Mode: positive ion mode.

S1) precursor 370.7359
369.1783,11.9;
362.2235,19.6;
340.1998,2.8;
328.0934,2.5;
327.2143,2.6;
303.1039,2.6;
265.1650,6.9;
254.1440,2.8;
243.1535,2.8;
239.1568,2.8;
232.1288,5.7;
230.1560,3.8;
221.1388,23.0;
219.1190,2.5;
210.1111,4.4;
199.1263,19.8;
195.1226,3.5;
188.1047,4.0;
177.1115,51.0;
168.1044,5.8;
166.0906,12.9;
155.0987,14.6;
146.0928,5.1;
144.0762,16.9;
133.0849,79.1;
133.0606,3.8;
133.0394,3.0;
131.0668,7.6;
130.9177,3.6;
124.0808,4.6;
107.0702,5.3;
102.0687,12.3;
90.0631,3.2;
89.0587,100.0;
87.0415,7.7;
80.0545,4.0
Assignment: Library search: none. Formula: undetermined. Small ions: 107.0702 C4H11O3+, 89.0587 C4H9O2+. RT = 3.2 min

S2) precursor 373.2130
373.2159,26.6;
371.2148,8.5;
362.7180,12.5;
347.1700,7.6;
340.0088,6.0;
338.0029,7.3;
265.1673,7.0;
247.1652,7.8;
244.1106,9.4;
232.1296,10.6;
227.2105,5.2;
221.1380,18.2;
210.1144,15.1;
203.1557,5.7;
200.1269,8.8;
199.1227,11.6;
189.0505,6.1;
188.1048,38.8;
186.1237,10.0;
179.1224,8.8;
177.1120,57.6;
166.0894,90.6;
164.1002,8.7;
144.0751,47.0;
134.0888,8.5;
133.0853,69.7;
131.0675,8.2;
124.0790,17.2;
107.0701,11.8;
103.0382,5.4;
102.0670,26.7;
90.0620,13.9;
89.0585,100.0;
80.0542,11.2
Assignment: Probably not a sample metabolite as such: magnesium adduct ion, MgC11H33N4O8+. (p = 0.58). RT = 3.2 min

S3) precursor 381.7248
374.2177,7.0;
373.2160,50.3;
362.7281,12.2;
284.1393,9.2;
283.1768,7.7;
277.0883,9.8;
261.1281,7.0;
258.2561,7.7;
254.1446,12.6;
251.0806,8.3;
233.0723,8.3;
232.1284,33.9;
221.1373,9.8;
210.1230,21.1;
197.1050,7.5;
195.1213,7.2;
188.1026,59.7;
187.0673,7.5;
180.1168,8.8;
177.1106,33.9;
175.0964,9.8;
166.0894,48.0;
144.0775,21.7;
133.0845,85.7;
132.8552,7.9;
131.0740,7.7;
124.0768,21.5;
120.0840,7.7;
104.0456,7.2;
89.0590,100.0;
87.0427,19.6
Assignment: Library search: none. Formula: undetermined. Small ions: 89.0590 C4H9O2+, 87.0427 C4H7O2+. RT = 3.2 min

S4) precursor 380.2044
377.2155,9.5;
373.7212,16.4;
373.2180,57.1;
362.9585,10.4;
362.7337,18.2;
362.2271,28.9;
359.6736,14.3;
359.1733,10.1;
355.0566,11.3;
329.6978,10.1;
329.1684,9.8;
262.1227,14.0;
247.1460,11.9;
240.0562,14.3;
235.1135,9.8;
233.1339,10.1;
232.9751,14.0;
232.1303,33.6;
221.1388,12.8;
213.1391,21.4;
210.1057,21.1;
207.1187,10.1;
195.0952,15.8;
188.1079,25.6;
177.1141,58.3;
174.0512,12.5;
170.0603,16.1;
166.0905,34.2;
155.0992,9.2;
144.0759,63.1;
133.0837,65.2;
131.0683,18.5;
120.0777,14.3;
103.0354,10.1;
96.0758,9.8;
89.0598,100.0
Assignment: Best ion formula, uncertain: C20H30NO6+. This scan alone may not settle the call. Some main peaks are unassigned, so the spectrum may be mixed. RT = 3.2 min

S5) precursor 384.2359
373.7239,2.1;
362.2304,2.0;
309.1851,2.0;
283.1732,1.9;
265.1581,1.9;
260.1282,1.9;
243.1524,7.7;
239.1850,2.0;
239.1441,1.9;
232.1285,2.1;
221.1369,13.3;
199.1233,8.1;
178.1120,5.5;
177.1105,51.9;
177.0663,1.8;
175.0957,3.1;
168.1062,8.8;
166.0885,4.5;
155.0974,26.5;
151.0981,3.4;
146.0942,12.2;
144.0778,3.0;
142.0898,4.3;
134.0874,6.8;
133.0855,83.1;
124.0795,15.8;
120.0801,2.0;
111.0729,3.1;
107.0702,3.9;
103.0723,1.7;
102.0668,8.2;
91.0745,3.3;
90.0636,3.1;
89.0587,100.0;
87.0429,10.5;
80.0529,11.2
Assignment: Best ion formula, uncertain: C20H34NO6+. This scan alone may not settle the call. (p = 0.83). RT = 3.2 min

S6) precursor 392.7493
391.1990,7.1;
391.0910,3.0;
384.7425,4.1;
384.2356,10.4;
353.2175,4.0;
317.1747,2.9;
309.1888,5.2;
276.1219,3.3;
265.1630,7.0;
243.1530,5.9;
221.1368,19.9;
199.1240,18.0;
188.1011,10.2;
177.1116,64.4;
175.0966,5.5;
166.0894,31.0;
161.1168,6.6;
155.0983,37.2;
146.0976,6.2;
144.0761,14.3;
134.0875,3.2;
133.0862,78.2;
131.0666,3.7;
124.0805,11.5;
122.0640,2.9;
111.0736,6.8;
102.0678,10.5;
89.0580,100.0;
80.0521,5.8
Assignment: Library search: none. Formula: undetermined. Small ions: 161.1168 C8H17O3+, 133.0862 C6H13O3+. RT = 3.2 min

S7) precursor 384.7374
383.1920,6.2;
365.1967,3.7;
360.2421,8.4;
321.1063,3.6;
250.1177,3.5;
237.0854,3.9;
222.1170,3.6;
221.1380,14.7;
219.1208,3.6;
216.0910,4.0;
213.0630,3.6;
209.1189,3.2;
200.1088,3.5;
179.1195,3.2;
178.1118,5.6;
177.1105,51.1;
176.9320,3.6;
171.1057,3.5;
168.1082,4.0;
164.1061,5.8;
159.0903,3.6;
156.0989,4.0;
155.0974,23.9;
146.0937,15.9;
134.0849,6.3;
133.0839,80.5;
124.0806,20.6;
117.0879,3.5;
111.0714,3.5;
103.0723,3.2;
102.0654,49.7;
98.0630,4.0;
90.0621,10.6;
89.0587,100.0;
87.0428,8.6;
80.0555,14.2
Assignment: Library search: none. Formula: undetermined. Small ions: 102.0654 C3H8N3O+, 89.0587 C4H9O2+, 87.0428 C4H7O2+. RT = 3.3 min

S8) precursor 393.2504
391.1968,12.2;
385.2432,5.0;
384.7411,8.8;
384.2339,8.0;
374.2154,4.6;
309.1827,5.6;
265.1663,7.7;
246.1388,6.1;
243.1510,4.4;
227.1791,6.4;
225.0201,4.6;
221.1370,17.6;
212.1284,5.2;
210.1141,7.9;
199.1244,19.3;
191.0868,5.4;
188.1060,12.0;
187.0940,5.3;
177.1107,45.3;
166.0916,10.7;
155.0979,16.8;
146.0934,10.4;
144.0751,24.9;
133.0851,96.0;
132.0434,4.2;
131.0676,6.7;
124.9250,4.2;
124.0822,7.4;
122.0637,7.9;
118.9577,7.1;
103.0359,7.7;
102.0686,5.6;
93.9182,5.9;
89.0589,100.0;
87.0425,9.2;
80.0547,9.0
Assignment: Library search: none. Formula: undetermined. Small ions: 144.0751 C5H10N3O2+, 89.0589 C4H9O2+. RT = 3.3 min

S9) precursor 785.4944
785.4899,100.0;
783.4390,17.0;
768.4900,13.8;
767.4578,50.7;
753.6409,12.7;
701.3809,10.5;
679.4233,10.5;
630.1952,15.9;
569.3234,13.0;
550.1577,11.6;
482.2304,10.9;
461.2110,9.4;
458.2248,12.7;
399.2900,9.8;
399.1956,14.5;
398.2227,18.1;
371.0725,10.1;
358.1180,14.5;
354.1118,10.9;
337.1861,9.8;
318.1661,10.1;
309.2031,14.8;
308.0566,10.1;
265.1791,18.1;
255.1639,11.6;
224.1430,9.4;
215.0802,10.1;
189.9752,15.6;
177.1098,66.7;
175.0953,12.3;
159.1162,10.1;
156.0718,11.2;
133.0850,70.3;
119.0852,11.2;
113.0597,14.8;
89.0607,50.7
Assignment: Best ion formula, uncertain: C34H74NO18+. The selected precursor is its M+1 isotope peak. RT = 3.3 min

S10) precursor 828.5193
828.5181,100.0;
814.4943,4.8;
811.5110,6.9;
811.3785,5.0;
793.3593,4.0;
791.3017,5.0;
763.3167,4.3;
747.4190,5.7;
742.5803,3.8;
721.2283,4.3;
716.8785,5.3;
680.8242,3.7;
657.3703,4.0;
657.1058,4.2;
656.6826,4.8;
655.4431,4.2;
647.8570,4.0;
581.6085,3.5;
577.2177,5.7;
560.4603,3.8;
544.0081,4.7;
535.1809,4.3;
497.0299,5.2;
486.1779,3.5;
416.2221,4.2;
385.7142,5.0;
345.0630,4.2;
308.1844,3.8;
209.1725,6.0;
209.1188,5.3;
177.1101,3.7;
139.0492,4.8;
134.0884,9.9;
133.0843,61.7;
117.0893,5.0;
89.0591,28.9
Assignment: [M+NH4]+ of C36H74O19; best candidate, uncertain: OCCOCCOCCOCCOCCOCCOCCOCCOCCOCCOCCOCCOCCOCCOCCOCCOCCOCCO. This scan alone may not settle the call. (p = 0.65). RT = 3.3 min.
Candidates for C36H74O19 [M+NH4]+, with the chance of each: OCCOCCOCCOCCOCCOCCOCCOCCOCCOCCOCCOCCOCCOCCOCCOCCOCCOCCO 0.65 | something else 0.35

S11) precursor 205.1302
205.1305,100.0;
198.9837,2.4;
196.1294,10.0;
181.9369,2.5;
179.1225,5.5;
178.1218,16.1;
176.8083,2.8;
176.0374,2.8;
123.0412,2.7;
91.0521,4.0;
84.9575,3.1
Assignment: The ion is C10H18N2NaO+. This scan alone may not settle the call. RT = 3.3 min

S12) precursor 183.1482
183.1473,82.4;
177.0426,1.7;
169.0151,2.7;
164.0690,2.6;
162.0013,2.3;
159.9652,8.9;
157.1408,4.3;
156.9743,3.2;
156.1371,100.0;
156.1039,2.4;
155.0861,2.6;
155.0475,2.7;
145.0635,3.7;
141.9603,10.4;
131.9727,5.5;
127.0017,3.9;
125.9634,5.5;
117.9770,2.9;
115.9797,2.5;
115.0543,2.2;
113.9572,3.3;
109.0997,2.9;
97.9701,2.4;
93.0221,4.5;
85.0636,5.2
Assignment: Ion C10H19N2O+, likely [M+H]+ of C10H18N2O; structure open. This scan alone may not settle the call. (p = 0.86). RT = 3.3 min

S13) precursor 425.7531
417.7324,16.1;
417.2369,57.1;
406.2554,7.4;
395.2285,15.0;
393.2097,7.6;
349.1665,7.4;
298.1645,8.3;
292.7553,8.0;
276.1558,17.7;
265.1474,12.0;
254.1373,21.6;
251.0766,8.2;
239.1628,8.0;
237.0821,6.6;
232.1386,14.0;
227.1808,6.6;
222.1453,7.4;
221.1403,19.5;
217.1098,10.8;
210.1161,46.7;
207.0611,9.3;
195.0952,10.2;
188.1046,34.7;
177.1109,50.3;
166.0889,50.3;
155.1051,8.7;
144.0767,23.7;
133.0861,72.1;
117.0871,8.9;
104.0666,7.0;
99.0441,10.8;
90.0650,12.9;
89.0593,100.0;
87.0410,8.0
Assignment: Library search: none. Formula: undetermined. Small ions: 133.0861 C6H13O3+, 99.0441 C5H7O2+, 89.0593 C4H9O2+. RT = 3.3 min

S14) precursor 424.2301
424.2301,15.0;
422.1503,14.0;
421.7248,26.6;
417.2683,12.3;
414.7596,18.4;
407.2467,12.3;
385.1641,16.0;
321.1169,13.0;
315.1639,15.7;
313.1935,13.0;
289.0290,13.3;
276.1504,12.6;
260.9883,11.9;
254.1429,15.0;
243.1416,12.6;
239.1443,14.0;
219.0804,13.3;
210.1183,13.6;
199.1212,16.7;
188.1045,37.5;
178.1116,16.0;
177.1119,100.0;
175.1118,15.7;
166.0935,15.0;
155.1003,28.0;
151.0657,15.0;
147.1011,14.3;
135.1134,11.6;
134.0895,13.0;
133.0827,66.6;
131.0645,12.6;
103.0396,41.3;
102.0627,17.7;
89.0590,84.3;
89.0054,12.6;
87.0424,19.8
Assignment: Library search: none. Formula: undetermined. Small ions: 147.1011 C7H15O3+, 89.0590 C4H9O2+. RT = 3.3 min

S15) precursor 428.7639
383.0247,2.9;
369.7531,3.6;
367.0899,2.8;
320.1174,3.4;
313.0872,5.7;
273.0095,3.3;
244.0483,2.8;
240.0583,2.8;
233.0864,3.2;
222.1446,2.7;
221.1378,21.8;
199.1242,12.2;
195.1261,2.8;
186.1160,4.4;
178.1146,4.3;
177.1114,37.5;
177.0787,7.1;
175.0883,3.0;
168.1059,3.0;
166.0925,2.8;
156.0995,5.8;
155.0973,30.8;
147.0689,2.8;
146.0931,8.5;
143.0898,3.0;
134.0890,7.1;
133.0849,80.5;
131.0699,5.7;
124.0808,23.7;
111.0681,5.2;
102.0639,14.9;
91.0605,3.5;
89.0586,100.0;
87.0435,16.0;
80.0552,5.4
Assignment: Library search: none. Formula: undetermined. Small ions: 131.0699 C6H11O3+, 89.0586 C4H9O2+, 87.0435 C4H7O2+. RT = 3.3 min

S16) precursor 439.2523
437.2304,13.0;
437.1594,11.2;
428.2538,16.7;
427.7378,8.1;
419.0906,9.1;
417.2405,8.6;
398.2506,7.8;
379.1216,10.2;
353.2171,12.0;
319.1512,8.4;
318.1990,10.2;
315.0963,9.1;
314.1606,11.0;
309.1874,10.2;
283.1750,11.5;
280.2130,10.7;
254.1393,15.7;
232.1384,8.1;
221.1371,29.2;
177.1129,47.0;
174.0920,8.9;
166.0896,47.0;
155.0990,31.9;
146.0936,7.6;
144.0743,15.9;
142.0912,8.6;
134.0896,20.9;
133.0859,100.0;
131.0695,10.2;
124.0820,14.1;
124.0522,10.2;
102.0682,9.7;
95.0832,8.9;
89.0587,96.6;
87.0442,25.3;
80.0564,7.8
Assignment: Best ion formula, uncertain: C20H39O10+. This scan alone may not settle the call. (p = 0.73). RT = 3.4 min

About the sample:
Organism or sample type: Homo sapiens
MS platform: maXis
Study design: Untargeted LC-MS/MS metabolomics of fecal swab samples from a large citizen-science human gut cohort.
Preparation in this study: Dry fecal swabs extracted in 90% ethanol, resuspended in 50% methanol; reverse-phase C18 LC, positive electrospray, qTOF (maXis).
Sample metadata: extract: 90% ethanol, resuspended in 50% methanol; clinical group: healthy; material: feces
Study: AmericanGut3K dataset
